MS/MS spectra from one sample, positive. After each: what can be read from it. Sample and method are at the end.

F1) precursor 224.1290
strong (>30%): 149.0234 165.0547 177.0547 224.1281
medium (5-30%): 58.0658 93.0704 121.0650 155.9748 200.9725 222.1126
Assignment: Tentative composition C12H18NO3+. This spectrum alone may not be enough to confirm it. Retention time: 0.6 min.

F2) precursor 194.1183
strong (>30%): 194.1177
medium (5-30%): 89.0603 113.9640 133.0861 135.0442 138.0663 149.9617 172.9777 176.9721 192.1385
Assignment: Ion C11H16NO2+, likely [M+H]+ of C11H15NO2; structure open. Retention time: 0.6 min.
Peak assignments: 135.0442: C8H7O2+ (loss of C3H9N) | 194.1177: C11H16NO2+ precursor
Chance of each structure for C11H15NO2 [M+H]+: 1,3-Benzodioxolylbutanamine, CCC(N)Cc1ccc2c(c1)OCO2, p=7% | 3,4-Methylenedioxy-N-methylamphetamine (MDMA), CNC(C)Cc1ccc2c(c1)OCO2, p=6% | CNC(C)Cc1cccc(C(=O)O)c1 (in silico), p=3% | other, p=84%

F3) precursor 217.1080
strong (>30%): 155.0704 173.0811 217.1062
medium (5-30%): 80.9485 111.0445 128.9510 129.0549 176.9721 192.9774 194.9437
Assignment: [M+H]+ of C10H16O5; a weak lead is Lactone G (AA-DEG), O=C1CCCCC(=O)OCCOCCO1 or something close to it. Retention time: 0.6 min.
Peak assignments: 111.0445: C6H7O2+ | 129.0549: C6H9O3+ (loss of C4H8O2) | 155.0704: C8H11O3+ (loss of C2H6O2) | 173.0811: C8H13O4+ (loss of C2H4O) | 217.1062: C10H17O5+ precursor
Chance of each structure for C10H16O5 [M+H]+: Lactone G (AA-DEG), O=C1CCCCC(=O)OCCOCCO1, p=36% | other, p=64%

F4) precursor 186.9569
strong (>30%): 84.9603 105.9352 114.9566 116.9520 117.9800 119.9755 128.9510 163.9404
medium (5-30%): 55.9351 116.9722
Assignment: Likely inorganic or metal-containing ion. Retention time: 0.6 min.

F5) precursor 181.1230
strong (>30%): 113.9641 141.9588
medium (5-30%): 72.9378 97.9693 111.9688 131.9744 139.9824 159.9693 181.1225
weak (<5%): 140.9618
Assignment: Tentative composition C11H17O2+. This spectrum alone may not be enough to confirm it. Some main peaks are unassigned, so the spectrum may be mixed. Retention time: 0.6 min.

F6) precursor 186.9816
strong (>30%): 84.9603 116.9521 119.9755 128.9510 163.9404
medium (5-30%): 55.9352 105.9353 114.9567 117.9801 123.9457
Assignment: Likely inorganic or metal-containing ion. Retention time: 0.6 min.

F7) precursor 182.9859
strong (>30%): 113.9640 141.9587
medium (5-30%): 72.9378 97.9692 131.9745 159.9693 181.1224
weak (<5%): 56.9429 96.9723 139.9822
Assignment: Likely inorganic or metal-containing ion. Retention time: 0.6 min.

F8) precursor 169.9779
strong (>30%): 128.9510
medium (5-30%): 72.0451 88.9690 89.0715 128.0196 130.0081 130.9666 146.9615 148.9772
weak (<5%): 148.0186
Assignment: Reads as iron adduct ion (FeC4H6N2O2+). Retention time: 0.6 min.

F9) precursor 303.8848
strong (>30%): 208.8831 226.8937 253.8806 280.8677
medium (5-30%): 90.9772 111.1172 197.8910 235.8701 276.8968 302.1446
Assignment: Likely inorganic or metal-containing ion. Retention time: 0.6 min.

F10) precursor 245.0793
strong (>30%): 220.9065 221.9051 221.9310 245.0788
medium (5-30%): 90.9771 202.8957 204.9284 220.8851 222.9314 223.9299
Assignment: Ion formula C12H14NaO4+; adduct and structure open. Another ion of the same compound would help confirm this. Some main peaks are unassigned, so the spectrum may be mixed. Retention time: 0.6 min.

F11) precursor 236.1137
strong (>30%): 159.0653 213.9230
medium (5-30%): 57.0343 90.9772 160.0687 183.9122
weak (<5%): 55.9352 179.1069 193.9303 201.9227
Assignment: [M+NH4]+ of C9H14O6; a weak lead is triacetin, CC(=O)OCC(COC(C)=O)OC(C)=O or something close to it. Retention time: 0.6 min.
Peak assignments: 57.0343: C3H5O+ | 159.0653: C7H11O4+ (loss of C2H7NO2)
Chance of each structure for C9H14O6 [M+NH4]+: triacetin, CC(=O)OCC(COC(C)=O)OC(C)=O, p=47% | other, p=53%

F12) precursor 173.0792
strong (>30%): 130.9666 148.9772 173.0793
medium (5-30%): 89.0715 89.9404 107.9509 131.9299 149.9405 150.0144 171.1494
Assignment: Tentative composition C6H14NaO4+. This spectrum alone may not be enough to confirm it. Some main peaks are unassigned, so the spectrum may be mixed. Retention time: 0.6 min.

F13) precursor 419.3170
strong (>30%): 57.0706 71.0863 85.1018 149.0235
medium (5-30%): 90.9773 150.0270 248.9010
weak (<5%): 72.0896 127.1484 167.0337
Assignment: Ion C26H43O4+, likely [M+H]+ of C26H42O4; structure open. Retention time: 0.6 min.
Peak assignments: 57.0706: C4H9+ | 71.0863: C5H11+ | 85.1018: C6H13+ | 127.1484: C9H19+ | 149.0235: C8H5O3+ | 167.0337: C8H7O4+
Chance of each structure for C26H42O4 [M+H]+: Diisononyl phthalate, CC(C)CCCCCCOC(=O)c1ccccc1C(=O)OCCCCCCC(C)C, p=30% | Bis(3,5,5-trimethylhexyl) phthalate, CC(CCOC(=O)c1ccccc1C(=O)OCCC(C)CC(C)(C)C)CC(C)(C)C, p=5% | bis(2,4-dimethylheptyl) benzene-1,2-dicarboxylate, CCCC(C)CC(C)COC(=O)c1ccccc1C(=O)OCC(C)CC(C)CCC, p=3% | other, p=62%

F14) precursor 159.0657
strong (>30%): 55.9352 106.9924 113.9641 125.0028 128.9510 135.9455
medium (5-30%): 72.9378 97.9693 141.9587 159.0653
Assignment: Tentative composition C7H11O4+. This scan alone may not settle the call. Some main peaks are unassigned, so the spectrum may be mixed. Retention time: 0.6 min.

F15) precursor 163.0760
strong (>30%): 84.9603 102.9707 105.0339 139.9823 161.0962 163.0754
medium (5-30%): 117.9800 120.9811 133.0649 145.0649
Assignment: Ion C10H11O2+, likely [M+H]+ of C10H10O2; structure open. Retention time: 0.7 min.

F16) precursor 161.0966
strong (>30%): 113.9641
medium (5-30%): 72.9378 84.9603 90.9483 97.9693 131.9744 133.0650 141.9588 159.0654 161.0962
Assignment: Tentative composition C11H13O+. This spectrum alone may not be enough to confirm it. Some main peaks are unassigned, so the spectrum may be mixed. Retention time: 0.7 min.

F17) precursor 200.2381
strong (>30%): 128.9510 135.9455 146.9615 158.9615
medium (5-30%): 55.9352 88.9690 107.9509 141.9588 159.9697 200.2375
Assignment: Likely inorganic or metal-containing ion. Retention time: 0.7 min.

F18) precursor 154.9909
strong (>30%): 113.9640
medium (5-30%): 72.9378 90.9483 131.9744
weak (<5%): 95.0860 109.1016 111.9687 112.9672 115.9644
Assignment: Likely inorganic or metal-containing ion. Retention time: 0.7 min.

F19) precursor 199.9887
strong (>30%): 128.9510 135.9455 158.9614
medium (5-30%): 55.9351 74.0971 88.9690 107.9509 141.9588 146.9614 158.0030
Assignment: Likely inorganic or metal-containing ion. Retention time: 0.7 min.

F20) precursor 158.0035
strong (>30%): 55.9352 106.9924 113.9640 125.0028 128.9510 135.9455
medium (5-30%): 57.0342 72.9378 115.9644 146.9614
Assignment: Likely inorganic or metal-containing ion. Retention time: 0.7 min.

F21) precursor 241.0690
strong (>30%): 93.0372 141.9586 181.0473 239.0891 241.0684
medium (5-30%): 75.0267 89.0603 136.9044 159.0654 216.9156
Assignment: [M+Na]+ of C9H14O6; a weak lead is triacetin, CC(=O)OCC(COC(C)=O)OC(C)=O or something close to it. Retention time: 0.7 min.

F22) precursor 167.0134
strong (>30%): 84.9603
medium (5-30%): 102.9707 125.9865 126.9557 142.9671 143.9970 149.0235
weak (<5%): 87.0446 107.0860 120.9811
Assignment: Likely inorganic or metal-containing ion. Retention time: 0.7 min.

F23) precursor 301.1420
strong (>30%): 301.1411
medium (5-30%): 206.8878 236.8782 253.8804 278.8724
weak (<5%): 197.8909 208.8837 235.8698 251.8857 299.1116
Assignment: Tentative composition C16H22NaO4+. Another ion of the same compound would help confirm this. Retention time: 0.7 min.

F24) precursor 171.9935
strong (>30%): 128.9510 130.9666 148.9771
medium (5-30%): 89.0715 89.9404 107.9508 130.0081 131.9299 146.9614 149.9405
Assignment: Likely inorganic or metal-containing ion. Retention time: 0.7 min.

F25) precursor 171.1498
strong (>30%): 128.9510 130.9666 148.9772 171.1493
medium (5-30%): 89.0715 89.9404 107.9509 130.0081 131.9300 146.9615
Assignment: Tentative composition C9H19N2O+. This spectrum alone may not be enough to confirm it. Some main peaks are unassigned, so the spectrum may be mixed. Retention time: 0.7 min.

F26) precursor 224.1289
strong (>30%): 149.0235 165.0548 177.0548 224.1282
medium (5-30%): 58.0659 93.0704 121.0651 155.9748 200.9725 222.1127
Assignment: Tentative composition C12H18NO3+. This spectrum alone may not be enough to confirm it. Retention time: 0.7 min.

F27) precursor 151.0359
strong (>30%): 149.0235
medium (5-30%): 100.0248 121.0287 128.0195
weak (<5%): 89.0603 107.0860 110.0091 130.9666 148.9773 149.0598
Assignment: Reads as magnesium adduct ion (MgC5H7N2O2+). This scan alone may not settle the call. Retention time: 0.7 min.

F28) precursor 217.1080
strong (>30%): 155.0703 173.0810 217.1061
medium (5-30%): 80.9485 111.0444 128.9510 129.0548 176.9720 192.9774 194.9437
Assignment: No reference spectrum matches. Formula: undetermined. Retention time: 0.7 min.

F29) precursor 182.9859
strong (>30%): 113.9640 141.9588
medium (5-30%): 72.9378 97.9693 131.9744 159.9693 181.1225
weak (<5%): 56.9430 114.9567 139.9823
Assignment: Likely inorganic or metal-containing ion. Retention time: 0.7 min.

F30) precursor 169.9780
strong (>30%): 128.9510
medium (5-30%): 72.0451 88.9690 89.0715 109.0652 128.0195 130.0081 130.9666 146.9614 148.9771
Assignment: Reads as iron adduct ion (FeC4H6N2O2+). Retention time: 0.7 min.

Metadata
Listed for the study as a whole: Synechococcus, environmental samples
Mass spectrometer: Q Exactive HF-X
Preparation in this study: Solid-phase extracted (PPL) marine DOM samples; LC-MS/MS on Q Exactive HF-X, positive ionisation, MS2 acquisition.
Method: positive mode, MS2, Q Exactive HF-X
Data set: DOM Interlab-LCMS 2021 - lab 18
Tags: DOM, Interlab LCMS
MassIVE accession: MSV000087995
